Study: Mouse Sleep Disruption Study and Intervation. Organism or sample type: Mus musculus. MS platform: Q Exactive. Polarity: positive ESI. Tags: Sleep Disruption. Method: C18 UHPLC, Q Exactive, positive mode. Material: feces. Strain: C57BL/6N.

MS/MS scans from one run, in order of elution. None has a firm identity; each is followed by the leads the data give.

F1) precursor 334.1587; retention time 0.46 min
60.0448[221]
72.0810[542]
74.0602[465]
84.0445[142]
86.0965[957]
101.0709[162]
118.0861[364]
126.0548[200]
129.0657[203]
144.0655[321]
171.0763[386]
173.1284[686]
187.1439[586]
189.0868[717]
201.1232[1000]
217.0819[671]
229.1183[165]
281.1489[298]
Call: Tentatively Ser-Glu-Val, CC(C)C(NC(=O)C(CCC(=O)O)NC(=O)C(N)CO)C(=O)O or a related isomer (C13H23N3O7, [M+H]+).
Peak assignments: m/z 60.0448 C2H6NO+ | m/z 72.0810 C4H10N+ | m/z 74.0602 C3H8NO+ | m/z 84.0445 C4H6NO+ | m/z 86.0965 C5H12N+ | m/z 101.0709 C4H9N2O+ | m/z 118.0861 C5H12NO2+ | m/z 126.0548 C6H8NO2+ | m/z 129.0657 C5H9N2O2+ | m/z 144.0655 C6H10NO3+ | m/z 171.0763 C7H11N2O3+ | m/z 173.1284 C8H17N2O2+ | m/z 187.1439 C9H19N2O2+ | m/z 189.0868 C7H13N2O4+ | m/z 201.1232 C9H17N2O3+ | m/z 217.0819 C8H13N2O5+ | m/z 229.1183 C10H17N2O4+
Ranked candidates for C13H23N3O7 [M+H]+: Ser-Glu-Val, CC(C)C(NC(=O)C(CCC(=O)O)NC(=O)C(N)CO)C(=O)O (0.23) | Asp-Thr-Val, CC(C)C(NC(=O)C(NC(=O)C(N)CC(=O)O)C(C)O)C(=O)O (0.04) | something else (0.73)

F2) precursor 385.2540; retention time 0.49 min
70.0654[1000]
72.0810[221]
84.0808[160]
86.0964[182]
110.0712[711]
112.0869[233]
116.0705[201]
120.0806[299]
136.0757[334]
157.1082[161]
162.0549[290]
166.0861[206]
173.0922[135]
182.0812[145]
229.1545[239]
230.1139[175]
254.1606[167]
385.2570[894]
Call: C17H33N6O4+; most likely C17H32N6O4 as [M+H]+. No structure assigned.
Peak assignments: m/z 70.0654 C4H8N+ | m/z 72.0810 C4H10N+ | m/z 84.0808 C5H10N+ | m/z 86.0964 C5H12N+ | m/z 110.0712 C5H8N3+ | m/z 112.0869 C5H10N3+ | m/z 116.0705 C5H10NO2+ | m/z 136.0757 C8H10NO+ | m/z 157.1082 C6H13N4O+ | m/z 162.0549 C9H8NO2+ | m/z 166.0861 C9H12NO2+ | m/z 173.0922 C7H13N2O3+ | m/z 182.0812 C9H12NO3+ | m/z 229.1545 C11H21N2O3+ | m/z 230.1139 C9H16N3O4+ | m/z 254.1606 C11H20N5O2+ | m/z 385.2570 precursor
Ranked candidates for C17H32N6O4 [M+H]+: Arg-Pro-Ile, CCC(C)C(NC(=O)C1CCCN1C(=O)C(N)CCCN=C(N)N)C(=O)O (0.09) | Arg-Pro-Leu, CC(C)CC(NC(=O)C1CCCN1C(=O)C(N)CCCN=C(N)N)C(=O)O (0.05) | something else (0.86)

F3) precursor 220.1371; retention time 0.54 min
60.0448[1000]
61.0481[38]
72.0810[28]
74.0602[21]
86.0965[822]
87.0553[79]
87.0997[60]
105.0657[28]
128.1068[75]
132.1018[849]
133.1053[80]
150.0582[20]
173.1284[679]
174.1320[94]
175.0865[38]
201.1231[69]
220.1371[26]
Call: Tentatively Serylleucine, CC(C)CC(NC(=O)C(N)CO)C(=O)O or a related isomer (C9H18N2O4, [M+H]+). Class: Carboxylic acids and derivatives. What was isolated is the M+1 isotope of that ion.

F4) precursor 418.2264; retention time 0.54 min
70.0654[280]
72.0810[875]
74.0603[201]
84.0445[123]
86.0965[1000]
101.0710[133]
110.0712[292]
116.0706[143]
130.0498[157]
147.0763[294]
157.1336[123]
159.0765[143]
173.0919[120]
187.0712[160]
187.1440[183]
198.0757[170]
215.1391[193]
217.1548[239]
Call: Small ions: 173.0919 C7H13N2O3+, 159.0765 C6H11N2O3+, 157.1336 C8H17N2O+, 147.0763 C5H11N2O3+, 130.0498 C5H8NO3+, 116.0706 C5H10NO2+, 101.0710 C4H9N2O+, 86.0965 C5H12N+, 84.0445 C4H6NO+, 74.0603 C3H8NO+, 72.0810 C4H10N+, 70.0654 C4H8N+. Possible markers: 86.0965 (leucine or isoleucine immonium), 70.0654 (proline immonium).

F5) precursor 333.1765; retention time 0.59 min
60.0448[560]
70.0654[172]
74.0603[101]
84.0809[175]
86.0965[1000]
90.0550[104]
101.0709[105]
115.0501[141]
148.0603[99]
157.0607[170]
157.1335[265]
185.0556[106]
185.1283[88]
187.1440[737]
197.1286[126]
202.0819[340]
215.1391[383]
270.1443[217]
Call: Tentatively Leu-Asn-Ser, CC(C)CC(N)C(=O)NC(CC(N)=O)C(=O)NC(CO)C(=O)O or a related isomer (C13H24N4O6, [M+H]+).
Peak assignments: m/z 60.0448 C2H6NO+ | m/z 70.0654 C4H8N+ | m/z 74.0603 C3H8NO+ | m/z 84.0809 C5H10N+ | m/z 86.0965 C5H12N+ | m/z 90.0550 C3H8NO2+ | m/z 101.0709 C4H9N2O+ | m/z 115.0501 C4H7N2O2+ | m/z 148.0603 C5H10NO4+ | m/z 157.0607 C6H9N2O3+ | m/z 157.1335 C8H17N2O+ | m/z 185.0556 C7H9N2O4+ | m/z 185.1283 C9H17N2O2+ | m/z 187.1440 C9H19N2O2+ | m/z 197.1286 C10H17N2O2+ | m/z 202.0819 C7H12N3O4+ | m/z 215.1391 C10H19N2O3+ | m/z 270.1443 C12H20N3O4+

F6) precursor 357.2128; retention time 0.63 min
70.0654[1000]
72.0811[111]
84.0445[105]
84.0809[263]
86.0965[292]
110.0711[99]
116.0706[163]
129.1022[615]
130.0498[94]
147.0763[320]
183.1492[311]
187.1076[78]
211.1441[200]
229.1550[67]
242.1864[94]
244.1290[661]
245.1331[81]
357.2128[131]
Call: Tentatively Ile-Pro-Gln, CCC(C)C(N)C(=O)N1CCCC1C(=O)NC(CCC(N)=O)C(=O)O or a related isomer (C16H28N4O5, [M+H]+).
Peak assignments: m/z 70.0654 C4H8N+ | m/z 72.0811 C4H10N+ | m/z 84.0445 C4H6NO+ | m/z 84.0809 C5H10N+ | m/z 86.0965 C5H12N+ | m/z 110.0711 C5H8N3+ | m/z 116.0706 C5H10NO2+ | m/z 129.1022 C6H13N2O+ | m/z 130.0498 C5H8NO3+ | m/z 147.0763 C5H11N2O3+ | m/z 183.1492 C10H19N2O+ | m/z 187.1076 C8H15N2O3+ | m/z 211.1441 C11H19N2O2+ | m/z 229.1550 C11H21N2O3+ | m/z 242.1864 C12H24N3O2+ | m/z 244.1290 C10H18N3O4+ | m/z 357.2128 precursor
Ranked candidates for C16H28N4O5 [M+H]+: Leu-Pro-Gln, CC(C)CC(N)C(=O)N1CCCC1C(=O)NC(CCC(N)=O)C(=O)O (0.15) | Ile-Pro-Gln, CCC(C)C(N)C(=O)N1CCCC1C(=O)NC(CCC(N)=O)C(=O)O (0.12) | something else (0.73)

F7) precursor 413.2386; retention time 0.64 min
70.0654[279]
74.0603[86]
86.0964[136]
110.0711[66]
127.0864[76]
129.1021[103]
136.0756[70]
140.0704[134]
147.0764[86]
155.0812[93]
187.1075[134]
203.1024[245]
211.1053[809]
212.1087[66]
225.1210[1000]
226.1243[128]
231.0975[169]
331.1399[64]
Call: Candidate ion formulas, none certain: C19H33N4O6+ 0.12. Small ions: 147.0764 C5H11N2O3+, 110.0711 C5H8N3+, 86.0964 C5H12N+, 74.0603 C3H8NO+, 70.0654 C4H8N+. Possible markers: 70.0654 (proline immonium).

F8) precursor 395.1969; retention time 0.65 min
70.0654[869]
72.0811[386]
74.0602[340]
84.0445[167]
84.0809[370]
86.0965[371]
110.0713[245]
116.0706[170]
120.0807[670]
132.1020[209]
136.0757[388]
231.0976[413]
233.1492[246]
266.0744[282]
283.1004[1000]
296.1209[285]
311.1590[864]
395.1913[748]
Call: Small ions: 136.0757 C8H10NO+, 132.1020 C6H14NO2+, 116.0706 C5H10NO2+, 86.0965 C5H12N+, 84.0809 C5H10N+, 84.0445 C4H6NO+, 74.0602 C3H8NO+, 72.0811 C4H10N+, 70.0654 C4H8N+. Possible markers: 136.0757 (tyrosine immonium), 86.0965 (leucine or isoleucine immonium), 84.0809 (lysine or pipecolate immonium).

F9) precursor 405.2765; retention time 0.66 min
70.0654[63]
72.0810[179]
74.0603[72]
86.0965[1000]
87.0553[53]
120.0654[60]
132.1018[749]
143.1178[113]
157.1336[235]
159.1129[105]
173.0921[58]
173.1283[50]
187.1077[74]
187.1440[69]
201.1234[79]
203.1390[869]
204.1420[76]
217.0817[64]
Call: The ion at 203.1390 would be the monomer if this is a proton-bound dimer. Candidate ion formulas, none certain: C23H37N2O4+ 0.11; C20H41N2O4S+ 0.08. Small ions: 159.1129 C7H15N2O2+, 157.1336 C8H17N2O+, 87.0553 C3H7N2O+, 86.0965 C5H12N+, 74.0603 C3H8NO+, 72.0810 C4H10N+, 70.0654 C4H8N+. Possible markers: 86.0965 (leucine or isoleucine immonium).

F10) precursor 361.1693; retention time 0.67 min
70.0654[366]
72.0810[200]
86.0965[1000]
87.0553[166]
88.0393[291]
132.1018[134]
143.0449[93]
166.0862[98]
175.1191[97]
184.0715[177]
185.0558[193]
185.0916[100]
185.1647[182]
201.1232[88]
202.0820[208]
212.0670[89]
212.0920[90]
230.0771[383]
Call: Tentatively Asn-Asp-Ile, CCC(C)C(NC(=O)C(CC(=O)O)NC(=O)C(N)CC(N)=O)C(=O)O or a related isomer (C14H24N4O7, [M+H]+). Class: Polypeptides.
Peak assignments: m/z 70.0654 C4H8N+ | m/z 72.0810 C4H10N+ | m/z 86.0965 C5H12N+ | m/z 87.0553 C3H7N2O+ | m/z 88.0393 C3H6NO2+ | m/z 132.1018 C6H14NO2+ | m/z 143.0449 C5H7N2O3+ | m/z 166.0862 C9H12NO2+ | m/z 175.1191 C6H15N4O2+ | m/z 184.0715 C7H10N3O3+ | m/z 185.0558 C7H9N2O4+ | m/z 185.0916 C8H13N2O3+ | m/z 185.1647 C10H21N2O+ | m/z 201.1232 C9H17N2O3+ | m/z 202.0820 C7H12N3O4+ | m/z 212.0670 C8H10N3O4+ | m/z 212.0920 C10H14NO4+ | m/z 230.0771 C8H12N3O5+
Ranked candidates for C14H24N4O7 [M+H]+: Asn-Asp-Ile, CCC(C)C(NC(=O)C(CC(=O)O)NC(=O)C(N)CC(N)=O)C(=O)O (0.31) | Asn-Asp-Leu, CC(C)CC(NC(=O)C(CC(=O)O)NC(=O)C(N)CC(N)=O)C(=O)O (0.06) | something else (0.63)

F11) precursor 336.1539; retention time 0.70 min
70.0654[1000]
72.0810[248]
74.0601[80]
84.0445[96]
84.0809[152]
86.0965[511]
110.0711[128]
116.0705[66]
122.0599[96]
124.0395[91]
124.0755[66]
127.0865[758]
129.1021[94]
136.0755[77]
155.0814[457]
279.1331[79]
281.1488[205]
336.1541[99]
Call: Tentatively Gly-Pro-Tyr, NCC(=O)N1CCCC1C(=O)NC(Cc1ccc(O)cc1)C(=O)O or a related isomer (C16H21N3O5, [M+H]+).
Peak assignments: m/z 70.0654 C4H8N+ | m/z 72.0810 C4H10N+ | m/z 74.0601 C3H8NO+ | m/z 84.0445 C4H6NO+ | m/z 84.0809 C5H10N+ | m/z 86.0965 C5H12N+ | m/z 110.0711 C5H8N3+ | m/z 116.0705 C5H10NO2+ | m/z 122.0599 C7H8NO+ | m/z 124.0395 C6H6NO2+ | m/z 124.0755 C7H10NO+ | m/z 127.0865 C6H11N2O+ | m/z 129.1021 C6H13N2O+ | m/z 136.0755 C8H10NO+ | m/z 155.0814 C7H11N2O2+ | m/z 279.1331 C14H19N2O4+ | m/z 281.1488 C14H21N2O4+ | m/z 336.1541 precursor
Ranked candidates for C16H21N3O5 [M+H]+: Gly-Pro-Tyr, NCC(=O)N1CCCC1C(=O)NC(Cc1ccc(O)cc1)C(=O)O (0.35) | something else (0.65)

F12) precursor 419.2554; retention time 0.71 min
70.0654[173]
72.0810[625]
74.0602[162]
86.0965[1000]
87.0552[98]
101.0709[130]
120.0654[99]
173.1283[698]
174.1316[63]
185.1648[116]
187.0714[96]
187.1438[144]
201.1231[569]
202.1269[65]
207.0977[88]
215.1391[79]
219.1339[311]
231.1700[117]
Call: Small ions: 101.0709 C4H9N2O+, 87.0552 C3H7N2O+, 86.0965 C5H12N+, 74.0602 C3H8NO+, 72.0810 C4H10N+, 70.0654 C4H8N+. Possible markers: 86.0965 (leucine or isoleucine immonium), 70.0654 (proline immonium).

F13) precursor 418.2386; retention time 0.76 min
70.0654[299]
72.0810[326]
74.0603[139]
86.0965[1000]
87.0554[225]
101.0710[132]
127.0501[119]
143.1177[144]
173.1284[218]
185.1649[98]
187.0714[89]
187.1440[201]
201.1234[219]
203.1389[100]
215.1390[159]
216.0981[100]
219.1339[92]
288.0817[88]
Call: Small ions: 127.0501 C5H7N2O2+, 101.0710 C4H9N2O+, 87.0554 C3H7N2O+, 86.0965 C5H12N+, 74.0603 C3H8NO+, 72.0810 C4H10N+, 70.0654 C4H8N+. Possible markers: 86.0965 (leucine or isoleucine immonium), 70.0654 (proline immonium).

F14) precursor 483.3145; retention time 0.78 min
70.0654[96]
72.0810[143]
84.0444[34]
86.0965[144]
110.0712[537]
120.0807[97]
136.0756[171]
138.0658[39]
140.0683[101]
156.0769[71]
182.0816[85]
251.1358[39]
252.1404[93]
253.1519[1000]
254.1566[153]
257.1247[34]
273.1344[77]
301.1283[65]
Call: Ion formula probably C22H44N4NaO6+. Class: Carboxylic acids and derivatives.
Peak assignments: m/z 70.0654 C4H8N+ | m/z 72.0810 C4H10N+ | m/z 86.0965 C5H12N+ | m/z 110.0712 C5H8N3+ | m/z 136.0756 C8H10NO+ | m/z 140.0683 C5H11NNaO2+ | m/z 156.0769 C6H10N3O2+ | m/z 182.0816 C9H12NO3+ | m/z 253.1519 C11H22N2NaO3+ | m/z 273.1344 C13H21O6+

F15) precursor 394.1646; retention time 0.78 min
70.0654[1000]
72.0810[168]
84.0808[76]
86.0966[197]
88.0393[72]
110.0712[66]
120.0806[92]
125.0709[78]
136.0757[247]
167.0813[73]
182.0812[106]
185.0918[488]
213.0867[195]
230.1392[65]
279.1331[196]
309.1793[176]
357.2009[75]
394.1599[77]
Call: Small ions: 136.0757 C8H10NO+, 125.0709 C6H9N2O+, 88.0393 C3H6NO2+, 86.0966 C5H12N+, 84.0808 C5H10N+, 72.0810 C4H10N+, 70.0654 C4H8N+. Possible markers: 136.0757 (tyrosine immonium), 86.0966 (leucine or isoleucine immonium), 70.0654 (proline immonium).
